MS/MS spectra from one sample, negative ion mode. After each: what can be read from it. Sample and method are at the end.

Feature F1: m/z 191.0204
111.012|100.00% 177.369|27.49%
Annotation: Tentative composition C6H7O7-. This scan alone may not settle the call. Some main peaks are unassigned, so the spectrum may be mixed. RT 165 s. CE 20.

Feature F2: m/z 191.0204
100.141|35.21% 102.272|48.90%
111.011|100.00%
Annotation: Ion formula C6H7O7-; adduct and structure open. This scan alone may not settle the call. Some main peaks are unassigned, so the spectrum may be mixed. RT 162 s. CE 20.

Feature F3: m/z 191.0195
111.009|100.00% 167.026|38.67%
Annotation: C6H7O7-; most likely C6H8O7 as [M-H]-. No structure assigned. This scan alone may not settle the call. Confidence 0.83. RT 163 s. CE 20.
Peak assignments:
  111.009 = C5H3O3-
Chance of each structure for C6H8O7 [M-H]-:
  0.36 Citric acid, O=C(O)CC(O)(CC(=O)O)C(=O)O
  0.05 Glucaro-1,4-lactone, O=C1OC(C(O)C(=O)O)C(O)C1O
  0.03 Isocitric acid, O=C(O)CC(C(=O)O)C(O)C(=O)O
  0.56 other

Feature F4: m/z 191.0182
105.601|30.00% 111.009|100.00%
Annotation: C6H7O7-; most likely C6H8O7 as [M-H]-. No structure assigned. This scan alone may not settle the call. Confidence 0.72. RT 146 s. CE 20.
Peak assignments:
  111.009 = C5H3O3-
Chance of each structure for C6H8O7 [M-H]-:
  0.31 Citric acid, O=C(O)CC(O)(CC(=O)O)C(=O)O
  0.07 Glucaro-1,4-lactone, O=C1OC(C(O)C(=O)O)C(O)C1O
  0.03 2,5-didehydro-gluconic acid, O=C(O)C(=O)C(O)C(O)C(=O)CO
  0.59 other

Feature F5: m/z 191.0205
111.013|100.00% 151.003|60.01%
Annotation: Ion formula C6H7O7-; adduct and structure open. This scan alone may not settle the call. Some main peaks are unassigned, so the spectrum may be mixed. RT 153 s. CE 20.

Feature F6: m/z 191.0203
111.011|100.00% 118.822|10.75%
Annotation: Ion formula C6H7O7-; adduct and structure open. This scan alone may not settle the call. Some main peaks are unassigned, so the spectrum may be mixed. RT 156 s. CE 20.

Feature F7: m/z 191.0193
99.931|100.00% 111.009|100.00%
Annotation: C6H7O7-; most likely C6H8O7 as [M-H]-. No structure assigned. This scan alone may not settle the call. Confidence 0.73. RT 158 s. CE 20.
Peak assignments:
  111.009 = C5H3O3-
Chance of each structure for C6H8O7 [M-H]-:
  0.36 Citric acid, O=C(O)CC(O)(CC(=O)O)C(=O)O
  0.09 Glucaro-1,4-lactone, O=C1OC(C(O)C(=O)O)C(O)C1O
  0.03 4,5-dehydro-glucuronic acid, O=C(O)C1=C(O)C(O)C(O)C(O)O1
  0.52 other

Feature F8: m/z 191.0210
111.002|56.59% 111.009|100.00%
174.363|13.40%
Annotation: C6H7O7-; most likely C6H8O7 as [M-H]-. No structure assigned. This scan alone may not settle the call. Confidence 0.73. RT 154 s. CE 20.
Peak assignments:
  111.009 = C5H3O3-
Chance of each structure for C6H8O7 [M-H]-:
  0.36 Citric acid, O=C(O)CC(O)(CC(=O)O)C(=O)O
  0.09 Glucaro-1,4-lactone, O=C1OC(C(O)C(=O)O)C(O)C1O
  0.03 4,5-dehydro-glucuronic acid, O=C(O)C1=C(O)C(O)C(O)C(O)O1
  0.52 other

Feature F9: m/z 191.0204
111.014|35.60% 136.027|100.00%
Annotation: Ion formula C6H7O7-; adduct and structure open. This scan alone may not settle the call. Some main peaks are unassigned, so the spectrum may be mixed. RT 166 s. CE 20.

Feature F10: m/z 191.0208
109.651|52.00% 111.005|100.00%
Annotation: Tentative composition C6H7O7-. This scan alone may not settle the call. Some main peaks are unassigned, so the spectrum may be mixed. RT 145 s. CE 20.

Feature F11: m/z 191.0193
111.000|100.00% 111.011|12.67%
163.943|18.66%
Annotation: Ion formula C6H7O7-; adduct and structure open. This scan alone may not settle the call. Some main peaks are unassigned, so the spectrum may be mixed. RT 147 s. CE 20.

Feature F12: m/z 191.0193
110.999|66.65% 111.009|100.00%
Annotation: C6H7O7-; most likely C6H8O7 as [M-H]-. No structure assigned. This scan alone may not settle the call. Confidence 0.73. RT 147 s. CE 20.
Peak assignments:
  111.009 = C5H3O3-
Chance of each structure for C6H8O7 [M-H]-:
  0.36 Citric acid, O=C(O)CC(O)(CC(=O)O)C(=O)O
  0.09 Glucaro-1,4-lactone, O=C1OC(C(O)C(=O)O)C(O)C1O
  0.03 4,5-dehydro-glucuronic acid, O=C(O)C1=C(O)C(O)C(O)C(O)O1
  0.52 other

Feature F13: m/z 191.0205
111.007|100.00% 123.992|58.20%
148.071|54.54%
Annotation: Tentative composition C6H7O7-. Some main peaks are unassigned, so the spectrum may be mixed. RT 168 s. CE 20.

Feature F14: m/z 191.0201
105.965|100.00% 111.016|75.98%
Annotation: Ion formula C6H7O7-; adduct and structure open. This scan alone may not settle the call. Some main peaks are unassigned, so the spectrum may be mixed. RT 147 s. CE 20.

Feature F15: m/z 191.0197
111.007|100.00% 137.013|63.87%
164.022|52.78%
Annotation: C6H7O7-; most likely C6H8O7 as [M-H]-. No structure assigned. Some main peaks are unassigned, so the spectrum may be mixed. RT 153 s. CE 20.

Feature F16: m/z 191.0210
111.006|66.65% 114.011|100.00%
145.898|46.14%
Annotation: Tentative composition C6H7O7-. This scan alone may not settle the call. Some main peaks are unassigned, so the spectrum may be mixed. RT 157 s. CE 20.

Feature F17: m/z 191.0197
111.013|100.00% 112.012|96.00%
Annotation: Tentative composition C6H7O7-. Some main peaks are unassigned, so the spectrum may be mixed. RT 153 s. CE 20.

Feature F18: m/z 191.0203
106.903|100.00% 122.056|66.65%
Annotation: Tentative composition C6H7O7-. This scan alone may not settle the call. Some main peaks are unassigned, so the spectrum may be mixed. RT 157 s. CE 20.

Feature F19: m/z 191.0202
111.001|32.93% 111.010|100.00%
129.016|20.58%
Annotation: Ion formula C6H7O7-; adduct and structure open. This scan alone may not settle the call. RT 166 s. CE 20.

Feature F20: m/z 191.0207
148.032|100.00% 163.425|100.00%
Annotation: Ion formula C6H7O7-; adduct and structure open. This scan alone may not settle the call. Some main peaks are unassigned, so the spectrum may be mixed. RT 167 s. CE 20.

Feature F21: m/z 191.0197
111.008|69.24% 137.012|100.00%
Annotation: Ion formula C6H7O7-; adduct and structure open. This scan alone may not settle the call. Some main peaks are unassigned, so the spectrum may be mixed. RT 149 s. CE 20.

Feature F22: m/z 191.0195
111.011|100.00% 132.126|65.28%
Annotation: Ion formula C6H7O7-; adduct and structure open. This scan alone may not settle the call. Some main peaks are unassigned, so the spectrum may be mixed. RT 158 s. CE 20.

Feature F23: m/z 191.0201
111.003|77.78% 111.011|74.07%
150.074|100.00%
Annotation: C6H7O7-; most likely C6H8O7 as [M-H]-. No structure assigned. Some main peaks are unassigned, so the spectrum may be mixed. RT 156 s. CE 20.

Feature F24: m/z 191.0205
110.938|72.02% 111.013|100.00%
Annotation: Ion formula C6H7O7-; adduct and structure open. This scan alone may not settle the call. Some main peaks are unassigned, so the spectrum may be mixed. RT 161 s. CE 20.

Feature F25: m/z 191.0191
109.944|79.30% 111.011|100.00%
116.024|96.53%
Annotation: Tentative composition C6H7O7-. Some main peaks are unassigned, so the spectrum may be mixed. RT 168 s. CE 20.

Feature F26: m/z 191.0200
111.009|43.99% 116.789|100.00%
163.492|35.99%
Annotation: Ion formula C6H7O7-; adduct and structure open. This scan alone may not settle the call. Some main peaks are unassigned, so the spectrum may be mixed. RT 161 s. CE 20.

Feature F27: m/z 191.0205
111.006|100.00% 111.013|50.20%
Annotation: Tentative composition C6H7O7-. This scan alone may not settle the call. Some main peaks are unassigned, so the spectrum may be mixed. RT 148 s. CE 20.

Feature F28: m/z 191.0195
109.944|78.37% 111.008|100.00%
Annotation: C6H7O7-; most likely C6H8O7 as [M-H]-. No structure assigned. This scan alone may not settle the call. Confidence 0.73. RT 159 s. CE 20.
Peak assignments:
  111.008 = C5H3O3-
Chance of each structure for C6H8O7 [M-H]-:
  0.36 Citric acid, O=C(O)CC(O)(CC(=O)O)C(=O)O
  0.09 Glucaro-1,4-lactone, O=C1OC(C(O)C(=O)O)C(O)C1O
  0.03 4,5-dehydro-glucuronic acid, O=C(O)C1=C(O)C(O)C(O)C(O)O1
  0.52 other

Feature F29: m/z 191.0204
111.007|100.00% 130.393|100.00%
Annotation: Ion formula C6H7O7-; adduct and structure open. This scan alone may not settle the call. RT 169 s. CE 20.

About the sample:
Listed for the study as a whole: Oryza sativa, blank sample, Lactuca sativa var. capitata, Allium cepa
MS platform: Waters Xevo G2 Q-Tof
Sample metadata: tissue: fruit storage parenchyma(fruit flesh), septum; organism: Citrus sphaerocarpa; biomaterial provider: Hoshi University
Title: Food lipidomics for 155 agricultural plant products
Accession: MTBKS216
